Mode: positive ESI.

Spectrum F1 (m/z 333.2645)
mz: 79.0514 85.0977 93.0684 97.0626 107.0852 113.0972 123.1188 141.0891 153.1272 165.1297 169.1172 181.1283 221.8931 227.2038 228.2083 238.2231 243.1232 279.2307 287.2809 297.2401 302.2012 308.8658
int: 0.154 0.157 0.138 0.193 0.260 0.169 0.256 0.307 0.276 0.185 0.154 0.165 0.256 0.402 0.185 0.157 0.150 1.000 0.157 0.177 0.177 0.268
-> Best ion formula, uncertain: C18H37O5+. This scan alone may not settle the call. Much of the strong signal is not assigned to this ion. Retention 11.5 min.

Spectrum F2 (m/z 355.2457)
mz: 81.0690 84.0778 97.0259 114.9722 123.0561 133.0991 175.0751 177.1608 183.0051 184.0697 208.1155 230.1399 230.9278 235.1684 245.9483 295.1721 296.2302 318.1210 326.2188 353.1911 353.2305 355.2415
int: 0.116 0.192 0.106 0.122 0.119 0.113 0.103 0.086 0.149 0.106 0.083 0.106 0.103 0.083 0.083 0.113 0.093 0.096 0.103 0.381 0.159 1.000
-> Best ion formula, uncertain: C18H36NaO5+. Another ion of the same compound would help confirm this. Retention 11.5 min.

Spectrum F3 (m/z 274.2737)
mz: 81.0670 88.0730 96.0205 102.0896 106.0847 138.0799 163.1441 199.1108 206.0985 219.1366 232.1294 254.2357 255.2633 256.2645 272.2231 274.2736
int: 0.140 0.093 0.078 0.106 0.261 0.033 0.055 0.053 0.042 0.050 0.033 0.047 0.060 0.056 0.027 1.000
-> Ion C16H36NO2+, likely [M+H]+ of C16H35NO2; structure open. Retention 11.6 min.

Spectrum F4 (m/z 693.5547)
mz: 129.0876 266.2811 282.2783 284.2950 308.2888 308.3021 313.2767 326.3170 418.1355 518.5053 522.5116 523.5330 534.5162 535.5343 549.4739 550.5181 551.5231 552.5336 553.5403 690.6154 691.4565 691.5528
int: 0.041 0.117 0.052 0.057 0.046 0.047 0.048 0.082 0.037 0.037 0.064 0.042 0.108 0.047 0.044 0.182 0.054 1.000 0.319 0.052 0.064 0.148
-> Best ion formula, uncertain: C37H78N2O7P+. Retention 11.8 min.
Annotated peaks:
  552.5336 C35H70NO3+
  550.5181 C35H68NO3+
  282.2783 C18H36NO+

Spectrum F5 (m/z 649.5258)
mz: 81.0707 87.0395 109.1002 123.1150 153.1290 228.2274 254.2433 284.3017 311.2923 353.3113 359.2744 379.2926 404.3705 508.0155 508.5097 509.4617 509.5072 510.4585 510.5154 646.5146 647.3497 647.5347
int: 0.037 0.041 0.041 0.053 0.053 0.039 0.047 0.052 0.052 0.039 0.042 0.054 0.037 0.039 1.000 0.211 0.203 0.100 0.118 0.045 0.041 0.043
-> Probably PE-Cer 33:0;O2, C35H73N2O6P, as [M+H]+. Retention 11.8 min.
Annotated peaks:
  311.2923 C20H39O2+
  109.1002 C8H13+

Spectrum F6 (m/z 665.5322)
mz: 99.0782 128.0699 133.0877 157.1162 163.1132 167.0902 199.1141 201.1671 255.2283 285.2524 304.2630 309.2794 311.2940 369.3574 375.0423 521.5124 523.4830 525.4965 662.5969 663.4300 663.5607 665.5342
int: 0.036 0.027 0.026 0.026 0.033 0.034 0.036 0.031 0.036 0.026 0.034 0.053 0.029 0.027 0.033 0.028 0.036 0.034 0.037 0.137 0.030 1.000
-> Small ions: 128.0699 C6H10NO2+. No formula scored well. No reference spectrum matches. Retention 11.9 min.

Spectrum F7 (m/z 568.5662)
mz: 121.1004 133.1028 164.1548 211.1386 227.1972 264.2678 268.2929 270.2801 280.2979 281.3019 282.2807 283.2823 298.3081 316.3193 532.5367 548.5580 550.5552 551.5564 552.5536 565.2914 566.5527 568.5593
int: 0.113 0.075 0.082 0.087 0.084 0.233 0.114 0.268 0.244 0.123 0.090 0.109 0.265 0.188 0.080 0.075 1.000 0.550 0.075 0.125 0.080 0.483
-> The ion is C36H74NO3+. Retention 11.9 min.

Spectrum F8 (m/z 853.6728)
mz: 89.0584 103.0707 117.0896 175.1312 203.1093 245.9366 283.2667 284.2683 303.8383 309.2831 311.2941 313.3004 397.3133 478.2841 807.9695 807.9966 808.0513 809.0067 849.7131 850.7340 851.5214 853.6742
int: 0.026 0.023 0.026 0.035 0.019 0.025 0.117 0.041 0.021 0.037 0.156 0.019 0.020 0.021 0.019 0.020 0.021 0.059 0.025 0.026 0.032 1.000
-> Small ions: 89.0584 C4H9O2+. No formula scored well. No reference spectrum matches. Retention 11.9 min.

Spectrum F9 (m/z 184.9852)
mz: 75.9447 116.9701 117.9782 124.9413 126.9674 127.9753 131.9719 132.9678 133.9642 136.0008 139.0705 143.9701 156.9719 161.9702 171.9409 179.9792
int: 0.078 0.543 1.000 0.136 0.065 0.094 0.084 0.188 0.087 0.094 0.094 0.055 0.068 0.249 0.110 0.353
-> Likely inorganic or metal-containing ion. Retention 12.6 min.

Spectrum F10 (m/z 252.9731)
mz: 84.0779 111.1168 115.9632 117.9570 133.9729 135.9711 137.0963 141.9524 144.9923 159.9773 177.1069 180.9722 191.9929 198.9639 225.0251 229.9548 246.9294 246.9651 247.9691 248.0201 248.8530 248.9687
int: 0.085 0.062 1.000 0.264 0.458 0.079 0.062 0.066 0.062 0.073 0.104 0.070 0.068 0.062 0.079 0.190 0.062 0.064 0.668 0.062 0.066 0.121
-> Likely inorganic or metal-containing ion. Retention 12.7 min.

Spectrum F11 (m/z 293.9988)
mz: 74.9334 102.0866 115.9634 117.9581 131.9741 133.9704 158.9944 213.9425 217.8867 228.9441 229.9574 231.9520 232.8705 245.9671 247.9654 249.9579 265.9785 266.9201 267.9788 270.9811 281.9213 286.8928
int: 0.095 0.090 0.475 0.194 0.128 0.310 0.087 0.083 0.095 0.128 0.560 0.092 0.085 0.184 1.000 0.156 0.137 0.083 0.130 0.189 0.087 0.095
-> Likely inorganic or metal-containing ion. Retention 12.7 min.

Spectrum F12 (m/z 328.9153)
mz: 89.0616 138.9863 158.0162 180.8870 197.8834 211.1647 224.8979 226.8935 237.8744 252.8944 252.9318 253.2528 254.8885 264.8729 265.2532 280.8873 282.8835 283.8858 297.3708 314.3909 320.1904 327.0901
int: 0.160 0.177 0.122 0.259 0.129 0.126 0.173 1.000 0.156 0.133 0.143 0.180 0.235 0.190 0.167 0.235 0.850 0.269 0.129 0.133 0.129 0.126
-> Likely inorganic or metal-containing ion. Retention 12.9 min.

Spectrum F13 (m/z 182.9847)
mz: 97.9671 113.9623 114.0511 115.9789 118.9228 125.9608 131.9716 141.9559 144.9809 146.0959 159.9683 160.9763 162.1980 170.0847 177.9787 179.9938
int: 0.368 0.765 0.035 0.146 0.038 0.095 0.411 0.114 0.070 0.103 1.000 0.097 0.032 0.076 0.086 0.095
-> Likely inorganic or metal-containing ion. Retention 12.9 min.

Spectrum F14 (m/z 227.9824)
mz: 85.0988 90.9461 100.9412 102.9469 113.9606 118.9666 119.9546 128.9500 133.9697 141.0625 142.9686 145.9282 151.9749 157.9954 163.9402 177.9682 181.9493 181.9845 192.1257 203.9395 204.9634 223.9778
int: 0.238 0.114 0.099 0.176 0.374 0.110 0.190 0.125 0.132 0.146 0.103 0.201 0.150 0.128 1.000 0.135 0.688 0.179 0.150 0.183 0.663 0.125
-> Likely inorganic or metal-containing ion. Retention 12.9 min.

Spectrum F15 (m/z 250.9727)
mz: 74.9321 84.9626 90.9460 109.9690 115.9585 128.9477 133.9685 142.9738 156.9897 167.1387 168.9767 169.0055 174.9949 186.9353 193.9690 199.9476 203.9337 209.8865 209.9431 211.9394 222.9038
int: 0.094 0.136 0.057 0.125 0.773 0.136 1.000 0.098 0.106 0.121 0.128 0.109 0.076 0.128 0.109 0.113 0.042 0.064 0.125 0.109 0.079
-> Likely inorganic or metal-containing ion. Retention 12.9 min.

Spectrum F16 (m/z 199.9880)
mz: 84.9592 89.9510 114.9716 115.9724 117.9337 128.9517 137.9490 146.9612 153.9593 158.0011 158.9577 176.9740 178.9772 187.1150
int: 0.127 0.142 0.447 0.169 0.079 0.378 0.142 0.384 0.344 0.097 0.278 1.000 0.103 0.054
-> Likely inorganic or metal-containing ion. Retention 13.0 min.

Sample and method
Species: Homo sapiens
Instrument: maXis
This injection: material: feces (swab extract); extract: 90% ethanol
Dataset: AMG 500 09202016
Tags: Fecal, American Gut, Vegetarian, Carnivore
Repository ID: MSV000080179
